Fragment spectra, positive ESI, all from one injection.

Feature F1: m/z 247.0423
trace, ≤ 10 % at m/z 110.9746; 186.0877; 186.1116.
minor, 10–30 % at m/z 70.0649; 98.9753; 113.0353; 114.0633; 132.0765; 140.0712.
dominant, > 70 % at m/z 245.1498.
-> No confident formula. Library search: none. Eluted at 20 s.

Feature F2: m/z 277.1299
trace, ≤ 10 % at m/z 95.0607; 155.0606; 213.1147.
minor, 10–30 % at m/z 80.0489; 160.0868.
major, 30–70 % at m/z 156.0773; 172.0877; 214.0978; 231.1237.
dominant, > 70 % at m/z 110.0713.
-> [M+H]+ of C13H16N4O3, probably O=C(CCn1cccc1)NC(Cc1cnc[nH]1)C(=O)O. Estimated probability 0.75. Eluted at 43 s.
Ranked candidates for C13H16N4O3 [M+H]+: O=C(CCn1cccc1)NC(Cc1cnc[nH]1)C(=O)O: 0.75; none of these: 0.25
Peak assignments: 231.1237 C12H15N4O+ (loss of CH2O2); 214.0978 C12H12N3O+ (loss of CH5NO2); 172.0877 C10H10N3+ (loss of C3H7NO3); 160.0868 C9H10N3+ (loss of C4H7NO3); 156.0773 C6H10N3O2+ (loss of C7H7NO); 155.0606 C10H7N2+ (loss of C3H10N2O3); 110.0713 C5H8N3+ histidine immonium; 95.0607 C5H7N2+ (loss of C8H10N2O3); 80.0489 C5H6N+ (loss of C8H11N3O3)

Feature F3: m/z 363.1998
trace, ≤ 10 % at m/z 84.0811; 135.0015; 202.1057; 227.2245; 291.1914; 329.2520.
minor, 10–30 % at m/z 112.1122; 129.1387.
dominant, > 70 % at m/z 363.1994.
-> Likely formula C16H28N4O4 ([M+Na]+, ion C16H28N4NaO4+). This ion alone may not settle the call. Estimated probability 0.79. Eluted at 222 s.
Peak assignments: 363.1994 precursor; 202.1057 C7H17NNaO4+ (loss of C9H11N3); 129.1387 C7H17N2+; 112.1122 C7H14N+; 84.0811 C5H10N+

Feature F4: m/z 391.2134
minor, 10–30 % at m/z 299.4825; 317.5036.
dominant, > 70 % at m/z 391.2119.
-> Ion formula probably C22H31O6+. This scan alone may not settle the call. Eluted at 268 s.

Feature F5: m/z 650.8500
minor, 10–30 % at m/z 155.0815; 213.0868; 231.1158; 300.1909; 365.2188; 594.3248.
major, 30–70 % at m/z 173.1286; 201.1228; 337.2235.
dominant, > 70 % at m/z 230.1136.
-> Fragments with one fitting formula: 173.1286 C8H17N2O2+, 155.0815 C7H11N2O2+. No confident formula. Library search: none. Eluted at 281 s.

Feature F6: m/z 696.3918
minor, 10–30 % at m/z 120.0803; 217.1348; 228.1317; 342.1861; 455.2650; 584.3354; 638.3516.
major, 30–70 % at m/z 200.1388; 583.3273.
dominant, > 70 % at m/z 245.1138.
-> Fragments with one fitting formula: 120.0803 C8H10N+. No confident formula. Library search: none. Eluted at 303 s.

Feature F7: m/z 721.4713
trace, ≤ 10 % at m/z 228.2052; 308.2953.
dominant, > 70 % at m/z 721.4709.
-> Composition C35H70NaO13+; not identified further. This ion alone may not settle the call. Eluted at 479 s.

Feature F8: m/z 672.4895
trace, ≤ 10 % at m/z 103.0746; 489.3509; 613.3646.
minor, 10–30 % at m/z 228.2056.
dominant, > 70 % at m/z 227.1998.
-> [M+NH4]+ of C33H66O12; a weak lead is CCCCCCCCCCCC(=O)OCCOCCOCCOCCOCCOCCOCCOCCOCCOCCOC or something close to it. Likely class: Fatty Acyls. Estimated probability 0.69. Eluted at 482 s.
Ranked candidates for C33H66O12 [M+NH4]+: CCCCCCCCCCCC(=O)OCCOCCOCCOCCOCCOCCOCCOCCOCCOCCOC: 0.69; none of these: 0.31
Peak assignments: 227.1998 C14H27O2+; 103.0746 C5H11O2+

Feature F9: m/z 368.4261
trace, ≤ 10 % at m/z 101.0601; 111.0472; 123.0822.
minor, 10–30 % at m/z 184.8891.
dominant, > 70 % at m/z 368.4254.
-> Ion formula probably C25H54N+. Eluted at 585 s.

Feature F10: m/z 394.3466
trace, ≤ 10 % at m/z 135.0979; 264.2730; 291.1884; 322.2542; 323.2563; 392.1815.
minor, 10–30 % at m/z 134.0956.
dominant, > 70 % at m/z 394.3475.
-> Likely DODPA, CC(C)(C)CC(C)(C)c1ccc(Nc2ccc(C(C)(C)CC(C)(C)C)cc2)cc1 or a close isomer (C28H43N, [M+H]+). Likely class: Benzene and substituted derivatives. This scan alone may not settle the call. Estimated probability 0.74. Eluted at 629 s.
Ranked candidates for C28H43N [M+H]+: DODPA, CC(C)(C)CC(C)(C)c1ccc(Nc2ccc(C(C)(C)CC(C)(C)C)cc2)cc1: 0.43; CCCCCC(C)(C)c1ccc(Nc2ccc(C(C)(C)CCCCC)cc2)cc1: 0.09; CCCC(C)C(C)(C)c1ccc(Nc2ccc(C(C)(C)C(C)CCC)cc2)cc1: 0.03; none of these: 0.45
Peak assignments: 394.3475 precursor; 322.2542 C23H32N+ (loss of C5H12); 134.0956 C9H12N+

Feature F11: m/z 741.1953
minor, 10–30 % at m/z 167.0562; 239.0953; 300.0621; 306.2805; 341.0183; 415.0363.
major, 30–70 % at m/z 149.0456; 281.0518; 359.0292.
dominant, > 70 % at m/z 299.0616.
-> Fragments with one fitting formula: 167.0562 C6H7N4O2+. No confident formula. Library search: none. Eluted at 633 s.

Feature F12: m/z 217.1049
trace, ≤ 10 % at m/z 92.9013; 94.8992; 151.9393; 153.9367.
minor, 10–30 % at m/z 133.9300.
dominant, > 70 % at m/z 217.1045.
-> Likely inorganic or metal-containing ion. This scan alone may not settle the call. Estimated probability 0.78. Eluted at 684 s.

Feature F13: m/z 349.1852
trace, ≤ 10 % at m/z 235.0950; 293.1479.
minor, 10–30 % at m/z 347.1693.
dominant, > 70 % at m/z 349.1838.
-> Ion formula probably C15H26N4NaO4+. Eluted at 785 s.

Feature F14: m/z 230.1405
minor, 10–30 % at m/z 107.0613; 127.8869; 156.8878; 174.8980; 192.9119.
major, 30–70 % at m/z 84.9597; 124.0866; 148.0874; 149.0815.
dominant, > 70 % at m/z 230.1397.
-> Ion formula probably C12H16N5+. This scan alone may not settle the call. Estimated probability 0.88. Eluted at 800 s.
Peak assignments: 230.1397 precursor; 149.0815 C7H9N4+ (loss of C5H7N); 148.0874 C8H10N3+ (loss of C4H6N2); 124.0866 C6H10N3+ (loss of C6H6N2); 107.0613 C6H7N2+ (loss of C6H9N3)

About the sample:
Source given for the study: food metagenome
Acquired on: maXis
Preparation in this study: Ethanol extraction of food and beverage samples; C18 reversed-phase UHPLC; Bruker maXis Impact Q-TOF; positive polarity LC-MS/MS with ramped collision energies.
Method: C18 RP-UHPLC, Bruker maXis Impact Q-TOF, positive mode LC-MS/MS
Material: food and beverage
Extract: ethanol
Data set: Global Foodomics dataset 3500
Accession: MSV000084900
